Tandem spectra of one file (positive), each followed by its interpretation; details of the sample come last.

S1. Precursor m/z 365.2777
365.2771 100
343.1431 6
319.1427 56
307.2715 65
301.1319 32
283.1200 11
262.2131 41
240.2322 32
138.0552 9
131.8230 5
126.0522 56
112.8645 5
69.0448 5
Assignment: Likely Lauramidopropyl betaine, CCCCCCCCCCCC(=O)NCCC[N+](C)(C)CC(=O)[O-] or a close isomer (C19H38N2O3, [M+Na]+). Elutes at 293 s.
Possible structures for C19H38N2O3 [M+Na]+ (probability): Lauramidopropyl betaine, CCCCCCCCCCCC(=O)NCCC[N+](C)(C)CC(=O)[O-] 0.89; something else 0.11

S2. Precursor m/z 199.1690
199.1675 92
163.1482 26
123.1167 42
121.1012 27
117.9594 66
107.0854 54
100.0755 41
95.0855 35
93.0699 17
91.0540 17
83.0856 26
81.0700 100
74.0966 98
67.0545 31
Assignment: Precursor loses 2 H2O to 163.1482. Fragments with one fitting formula: 123.1167 C9H15+, 95.0855 C7H11+, 81.0700 C6H9+. Elutes at 294 s.

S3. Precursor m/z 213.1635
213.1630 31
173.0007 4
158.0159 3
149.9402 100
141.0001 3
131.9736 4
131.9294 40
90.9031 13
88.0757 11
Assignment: Tentative composition C16H21+. Possibly formed in the source. Much of the strong signal is not assigned to this ion. Elutes at 297 s.

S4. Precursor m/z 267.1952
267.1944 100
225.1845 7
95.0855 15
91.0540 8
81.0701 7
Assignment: Precursor loses C2H2O to 225.1845. Likely formula C16H26O3 ([M+H]+, ion C16H27O3+). Elutes at 301 s.
Possible structures for C16H26O3 [M+H]+ (probability): CC(CO)C1CCC(C)C2CCC3(C)C=CC12OO3 0.07; ethyl (4E)-2-acetyl-5,8-dimethyldeca-4,9-dienoate, C=CC(C)CCC(C)=CCC(C(C)=O)C(=O)OCC 0.04; Malfilanol B, COC(=O)C1=CC2CC(C)(C)CCC(C)(O)C2CC1 0.03; something else 0.86

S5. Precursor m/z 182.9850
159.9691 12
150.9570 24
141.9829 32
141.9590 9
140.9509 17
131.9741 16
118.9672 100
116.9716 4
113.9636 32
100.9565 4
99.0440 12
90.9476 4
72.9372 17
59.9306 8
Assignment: Reads as inorganic or metal-containing ion. Elutes at 302 s.

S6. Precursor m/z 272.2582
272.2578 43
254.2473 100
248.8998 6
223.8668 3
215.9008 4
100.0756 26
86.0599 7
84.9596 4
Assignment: Precursor loses H2O to 254.2473. Likely formula C16H33NO2 ([M+H]+, ion C16H34NO2+). Elutes at 306 s.
Possible structures for C16H33NO2 [M+H]+ (probability): CCCCCCCCCCCCN1CCOC(O)C1 (in silico) 0.11; something else 0.89

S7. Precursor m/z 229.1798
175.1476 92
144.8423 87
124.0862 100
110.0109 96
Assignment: Precursor loses 3 H2O to 175.1476. Tentative composition C13H25O3+. Elutes at 307 s.

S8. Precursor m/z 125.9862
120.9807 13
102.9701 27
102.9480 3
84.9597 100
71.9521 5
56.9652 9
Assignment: Probably not a sample metabolite as such: calcium adduct ion, CaC3H4NO2+. Elutes at 307 s.

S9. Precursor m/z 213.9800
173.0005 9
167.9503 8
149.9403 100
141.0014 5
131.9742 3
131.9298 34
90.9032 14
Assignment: Reads as inorganic or metal-containing ion. Elutes at 307 s.

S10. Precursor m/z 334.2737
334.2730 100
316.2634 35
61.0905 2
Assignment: Precursor loses H2O to 316.2634. The ion is C21H36NO2+. This scan alone may not settle the call. Elutes at 308 s.

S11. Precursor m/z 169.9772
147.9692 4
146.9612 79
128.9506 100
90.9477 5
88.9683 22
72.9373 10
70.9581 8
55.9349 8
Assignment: Reads as inorganic or metal-containing ion. Elutes at 309 s.

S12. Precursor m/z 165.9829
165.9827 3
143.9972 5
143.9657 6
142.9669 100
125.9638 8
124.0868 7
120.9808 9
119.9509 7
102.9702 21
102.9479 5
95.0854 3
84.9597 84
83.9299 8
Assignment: Reads as inorganic or metal-containing ion. Elutes at 309 s.

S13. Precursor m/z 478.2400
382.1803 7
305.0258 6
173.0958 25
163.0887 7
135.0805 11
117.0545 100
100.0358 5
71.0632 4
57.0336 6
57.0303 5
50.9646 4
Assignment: Fragments with one fitting formula: 135.0805 C9H11O+, 117.0545 C5H9O3+, 57.0336 C3H5O+. Candidate ion formulas, none certain: C20H36N3O10+ (score 0.08, explains 63%). Elutes at 311 s.

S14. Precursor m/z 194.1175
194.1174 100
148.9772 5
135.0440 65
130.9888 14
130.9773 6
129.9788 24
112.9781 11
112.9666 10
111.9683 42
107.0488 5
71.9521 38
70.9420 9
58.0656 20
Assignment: Precursor loses C3H9N to 135.0440. Likely formula C11H16NO2 ([M]+, ion C11H16NO2+). Elutes at 313 s.

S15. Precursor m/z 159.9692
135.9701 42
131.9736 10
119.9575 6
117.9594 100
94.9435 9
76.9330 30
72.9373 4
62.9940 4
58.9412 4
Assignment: Reads as inorganic or metal-containing ion. Elutes at 315 s.

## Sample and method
Organism or sample type: Homo sapiens
Instrument: Q Exactive
Sampling clock time: 11:15
Method: C18 positive mode Q Exactive
Clinical group: sleep deprivation
Material: blood plasma
Time: Visit2
Extract: methanol-water (4:1)
Study: ONR Primary - Human-Plasma
Keywords: GNPS, metabolomics, sleep, humans
